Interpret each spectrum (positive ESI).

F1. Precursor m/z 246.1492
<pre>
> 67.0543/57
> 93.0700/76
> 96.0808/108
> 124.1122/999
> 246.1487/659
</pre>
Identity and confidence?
Tentatively 3beta-Benzoyloxytropane, CN1C2CCC1CC(OC(=O)c1ccccc1)C2 (C15H19NO2, [M+H]+). Class: Benzene and substituted derivatives. (p = 0.63). Eluted at 4.1 min.
Ranked candidates for C15H19NO2 [M+H]+: 3beta-Benzoyloxytropane, CN1C2CCC1CC(OC(=O)c1ccccc1)C2 (63%); none of these (37%)

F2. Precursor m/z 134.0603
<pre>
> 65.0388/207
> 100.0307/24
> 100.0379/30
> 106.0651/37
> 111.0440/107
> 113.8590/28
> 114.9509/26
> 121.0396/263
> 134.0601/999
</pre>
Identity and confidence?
Mass differences fit CO to 106.0651. The ion is C8H8NO+. Eluted at 2.2 min.

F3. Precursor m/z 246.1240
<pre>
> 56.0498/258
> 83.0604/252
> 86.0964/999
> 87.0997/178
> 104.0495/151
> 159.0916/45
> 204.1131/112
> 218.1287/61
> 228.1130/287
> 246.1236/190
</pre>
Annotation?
Mass differences fit H2O to 228.1130, C2H2O to 204.1131. Tentatively 4-Acetamidoantipyrine, CC(=O)Nc1c(C)n(C)n(-c2ccccc2)c1=O (C13H15N3O2, [M+H]+). (p = 0.60). Eluted at 3.6 min.
Ranked candidates for C13H15N3O2 [M+H]+: 4-Acetamidoantipyrine, CC(=O)Nc1c(C)n(C)n(-c2ccccc2)c1=O (60%); Cc1c(N(C)C=O)c(=O)n(-c2ccccc2)n1C (29%); none of these (11%)

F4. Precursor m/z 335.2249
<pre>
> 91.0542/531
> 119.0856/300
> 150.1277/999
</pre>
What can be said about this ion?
Low-mass fragments fit 150.1277 C10H16N+, 119.0856 C9H11+, 91.0542 C7H7+. Commonly read as 91.0542 (benzyl or tropylium), though other structures fit. Tentative formulas, best first: C20H32ClN2+ (93% of fragment height). Eluted at 3.5 min.

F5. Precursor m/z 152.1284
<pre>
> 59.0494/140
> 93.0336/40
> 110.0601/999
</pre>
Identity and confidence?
The ion is C6H18NO3+. A better scan would help confirm this. Some main peaks are unassigned, so the spectrum may be mixed. Eluted at 2.9 min.

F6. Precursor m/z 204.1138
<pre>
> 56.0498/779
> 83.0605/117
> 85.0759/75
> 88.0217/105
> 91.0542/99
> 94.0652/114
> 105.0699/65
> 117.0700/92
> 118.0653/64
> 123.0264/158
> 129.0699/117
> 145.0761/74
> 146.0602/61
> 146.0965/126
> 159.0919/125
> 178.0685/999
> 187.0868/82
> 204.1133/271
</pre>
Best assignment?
Mass differences fit CH3NO to 159.0919. Best ion formula, uncertain: C11H14N3O+. (p = 0.89). Eluted at 3.3 min.

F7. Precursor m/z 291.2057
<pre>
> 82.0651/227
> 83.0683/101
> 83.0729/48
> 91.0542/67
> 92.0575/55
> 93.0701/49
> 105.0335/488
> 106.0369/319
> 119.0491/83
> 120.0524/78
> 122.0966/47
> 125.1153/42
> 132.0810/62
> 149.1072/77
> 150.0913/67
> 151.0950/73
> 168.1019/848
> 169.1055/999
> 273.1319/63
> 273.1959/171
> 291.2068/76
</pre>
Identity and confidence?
Mass differences fit H2O to 273.1959. C17H27N2O2+; most likely C17H26N2O2 as [M+H]+. No structure assigned. A better scan would help confirm this. (p = 0.81). Eluted at 3.9 min.

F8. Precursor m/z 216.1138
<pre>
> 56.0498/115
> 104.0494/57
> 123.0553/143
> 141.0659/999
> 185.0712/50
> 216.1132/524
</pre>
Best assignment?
C12H14N3O+; most likely C12H13N3O as [M+H]+. No structure assigned. Some main peaks are unassigned, so the spectrum may be mixed. Eluted at 3.1 min.

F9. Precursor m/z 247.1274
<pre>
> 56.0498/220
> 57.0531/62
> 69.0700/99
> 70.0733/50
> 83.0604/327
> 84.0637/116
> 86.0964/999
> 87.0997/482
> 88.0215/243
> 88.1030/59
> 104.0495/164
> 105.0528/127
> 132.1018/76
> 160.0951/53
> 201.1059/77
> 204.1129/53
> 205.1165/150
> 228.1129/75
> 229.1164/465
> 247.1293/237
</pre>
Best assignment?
Mass differences fit H2O to 229.1164, C2H2O to 205.1165. Tentatively 4-Acetamidoantipyrine, CC(=O)Nc1c(C)n(C)n(-c2ccccc2)c1=O (C13H15N3O2, [M+H]+). The selected precursor is its M+1 isotope peak. (p = 0.53). Eluted at 3.7 min.

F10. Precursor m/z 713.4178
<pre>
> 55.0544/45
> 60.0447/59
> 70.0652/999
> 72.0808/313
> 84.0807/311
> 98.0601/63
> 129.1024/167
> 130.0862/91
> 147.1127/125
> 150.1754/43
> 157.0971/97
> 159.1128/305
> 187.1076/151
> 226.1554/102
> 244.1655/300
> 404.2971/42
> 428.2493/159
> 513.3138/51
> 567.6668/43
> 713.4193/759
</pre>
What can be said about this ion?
Low-mass fragments fit 84.0807 C5H10N+, 72.0808 C4H10N+, 70.0652 C4H8N+. Commonly read as 84.0807 (lysine or pipecolate immonium), 70.0652 (proline immonium), though other structures fit. Eluted at 3.3 min.

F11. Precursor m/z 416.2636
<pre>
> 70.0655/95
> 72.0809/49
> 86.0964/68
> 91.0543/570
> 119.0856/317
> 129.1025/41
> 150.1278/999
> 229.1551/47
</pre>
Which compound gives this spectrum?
Low-mass fragments fit 150.1278 C10H16N+, 119.0856 C9H11+, 91.0543 C7H7+. Commonly read as 91.0543 (benzyl or tropylium), though other structures fit. Tentative formulas, best first: C21H38NO7+ (75% of fragment height). Eluted at 3.5 min.

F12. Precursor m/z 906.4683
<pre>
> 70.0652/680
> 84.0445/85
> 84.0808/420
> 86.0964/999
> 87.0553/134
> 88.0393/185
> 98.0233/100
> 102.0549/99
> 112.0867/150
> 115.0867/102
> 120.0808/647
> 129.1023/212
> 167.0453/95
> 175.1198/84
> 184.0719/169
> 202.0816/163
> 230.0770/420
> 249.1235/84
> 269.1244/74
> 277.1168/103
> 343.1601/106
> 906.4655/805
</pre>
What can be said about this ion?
C40H64N11O13+; most likely C40H63N11O13 as [M+H]+. No structure assigned. (p = 0.89). Eluted at 4.1 min.

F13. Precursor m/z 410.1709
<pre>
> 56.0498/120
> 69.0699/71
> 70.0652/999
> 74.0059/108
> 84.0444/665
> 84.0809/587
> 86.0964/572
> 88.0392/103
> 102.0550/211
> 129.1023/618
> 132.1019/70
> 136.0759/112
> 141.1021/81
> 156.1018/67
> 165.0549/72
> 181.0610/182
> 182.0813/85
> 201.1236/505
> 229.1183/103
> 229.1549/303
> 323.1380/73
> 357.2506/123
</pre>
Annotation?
Low-mass fragments fit 129.1023 C6H13N2O+, 84.0444 C4H6NO+, 70.0652 C4H8N+. Commonly read as 84.0444 (glutamate or glutamine fragment), 70.0652 (proline immonium), though other structures fit. Tentative formulas, best first: C22H24N3O5+ (93% of fragment height). If right, neutral C22H23N3O5, [M+H]+. Eluted at 3.5 min.

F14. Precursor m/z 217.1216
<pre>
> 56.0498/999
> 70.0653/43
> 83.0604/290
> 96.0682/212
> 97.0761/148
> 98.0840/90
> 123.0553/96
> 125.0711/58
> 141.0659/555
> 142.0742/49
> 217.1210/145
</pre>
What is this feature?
Low-mass fragments fit 97.0761 C5H9N2+, 83.0604 C4H7N2+, 56.0498 C3H6N+. Eluted at 3.2 min.

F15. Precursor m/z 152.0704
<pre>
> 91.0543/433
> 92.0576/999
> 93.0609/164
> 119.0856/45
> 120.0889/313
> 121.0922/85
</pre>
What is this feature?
Best ion formula, uncertain: C8H10NO2+. Some main peaks are unassigned, so the spectrum may be mixed. Eluted at 3.5 min.

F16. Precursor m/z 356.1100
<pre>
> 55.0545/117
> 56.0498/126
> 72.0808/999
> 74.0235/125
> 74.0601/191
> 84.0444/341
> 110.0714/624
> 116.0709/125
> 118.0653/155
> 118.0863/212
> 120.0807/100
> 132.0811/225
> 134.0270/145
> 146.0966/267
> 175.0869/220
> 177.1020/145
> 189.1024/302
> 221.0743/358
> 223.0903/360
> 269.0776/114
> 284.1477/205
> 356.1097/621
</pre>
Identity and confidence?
Low-mass fragments fit 110.0714 C5H8N3+, 84.0444 C4H6NO+, 72.0808 C4H10N+. Commonly read as 110.0714 (histidine immonium), 84.0444 (glutamate or glutamine fragment), though other structures fit. Tentative formulas, best first: C15H22N3O3S2+ (95% of fragment height). If right, neutral C15H21N3O3S2, [M+H]+. Eluted at 3.0 min.

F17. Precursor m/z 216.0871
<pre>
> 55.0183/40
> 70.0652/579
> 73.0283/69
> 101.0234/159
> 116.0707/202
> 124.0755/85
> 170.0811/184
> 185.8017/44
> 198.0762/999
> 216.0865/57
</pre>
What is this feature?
Mass differences fit H2O to 198.0762, CH2O2 to 170.0811. [M+H]+ of C9H13NO5, probably Succinyl-L-proline, O=C(O)CCC(=O)N1CCCC1C(=O)O. Class: Carboxylic acids and derivatives. (p = 0.78). Eluted at 2.6 min.
Ranked candidates for C9H13NO5 [M+H]+: Succinyl-L-proline, O=C(O)CCC(=O)N1CCCC1C(=O)O (78%); none of these (22%)

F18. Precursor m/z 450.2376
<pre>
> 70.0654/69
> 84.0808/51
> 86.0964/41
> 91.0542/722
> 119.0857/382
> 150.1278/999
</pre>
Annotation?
Low-mass fragments fit 150.1278 C10H16N+, 119.0857 C9H11+, 91.0542 C7H7+. Commonly read as 91.0542 (benzyl or tropylium), though other structures fit. Eluted at 3.5 min.

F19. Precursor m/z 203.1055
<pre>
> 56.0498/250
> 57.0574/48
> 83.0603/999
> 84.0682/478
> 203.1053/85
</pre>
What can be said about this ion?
Low-mass fragments fit 83.0603 C4H7N2+, 56.0498 C3H6N+. Eluted at 3.9 min.

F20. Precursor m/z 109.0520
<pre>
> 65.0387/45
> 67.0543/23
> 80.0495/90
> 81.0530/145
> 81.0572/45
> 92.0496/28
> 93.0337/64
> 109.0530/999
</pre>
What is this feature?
Mass differences fit CO to 81.0572. Low-mass fragments fit 93.0337 C6H5O+, 80.0495 C5H6N+, 65.0387 C5H5+. Eluted at 2.2 min.

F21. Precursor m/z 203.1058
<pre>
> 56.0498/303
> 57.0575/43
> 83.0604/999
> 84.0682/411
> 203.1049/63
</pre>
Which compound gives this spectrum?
Low-mass fragments fit 83.0604 C4H7N2+, 56.0498 C3H6N+. Tentative formulas, best first: C8H16ClN4+ (95% of fragment height). Eluted at 3.2 min.

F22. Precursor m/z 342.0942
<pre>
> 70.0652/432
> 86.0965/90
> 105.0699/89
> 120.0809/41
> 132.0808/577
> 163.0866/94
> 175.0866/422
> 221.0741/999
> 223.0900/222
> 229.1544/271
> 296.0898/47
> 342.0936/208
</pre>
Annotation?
Low-mass fragments fit 132.0808 C9H10N+, 86.0965 C5H12N+, 70.0652 C4H8N+. Commonly read as 70.0652 (proline immonium), though other structures fit. Tentative formulas, best first: C14H20N3O3S2+ (87% of fragment height). If right, neutral C14H19N3O3S2, [M+H]+. Eluted at 4.0 min.

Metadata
Species: Homo sapiens
MS platform: Q Exactive
Treatment: after Trikafta
Clinical group: cystic fibrosis
Data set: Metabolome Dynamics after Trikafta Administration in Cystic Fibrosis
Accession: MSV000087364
